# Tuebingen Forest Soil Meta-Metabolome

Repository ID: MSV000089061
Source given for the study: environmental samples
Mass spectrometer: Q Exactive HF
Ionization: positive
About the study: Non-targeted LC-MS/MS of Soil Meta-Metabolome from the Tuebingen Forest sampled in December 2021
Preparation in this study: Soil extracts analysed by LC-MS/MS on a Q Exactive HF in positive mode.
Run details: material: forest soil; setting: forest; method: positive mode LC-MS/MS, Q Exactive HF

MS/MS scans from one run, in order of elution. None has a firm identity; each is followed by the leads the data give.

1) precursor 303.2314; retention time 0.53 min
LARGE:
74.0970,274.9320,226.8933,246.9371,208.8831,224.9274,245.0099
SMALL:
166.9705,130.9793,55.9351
Fragments with one fitting formula: 74.0970 C4H12N+. No confident formula. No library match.

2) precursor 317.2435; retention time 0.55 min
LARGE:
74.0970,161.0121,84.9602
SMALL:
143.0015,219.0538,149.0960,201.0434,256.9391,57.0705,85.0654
Fragments with one fitting formula: 85.0654 C5H9O+, 74.0970 C4H12N+. No confident formula. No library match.

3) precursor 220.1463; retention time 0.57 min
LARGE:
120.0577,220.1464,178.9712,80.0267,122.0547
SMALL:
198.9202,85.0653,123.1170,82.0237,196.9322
Tentative composition C11H23ClNO+. This spectrum alone may not be enough to confirm it. (p = 0.71).
Peaks:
m/z 220.1464 C11H23ClNO+ precursor
m/z 123.1170 C9H15+
m/z 120.0577 C5H11ClN+
m/z 85.0653 C5H9O+
m/z 80.0267 C2H7ClN+
Candidates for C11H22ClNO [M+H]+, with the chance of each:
CC1(C)CC(O)CC(C)(C)N1CCCl (in silico), p=11%
none of these, p=89%
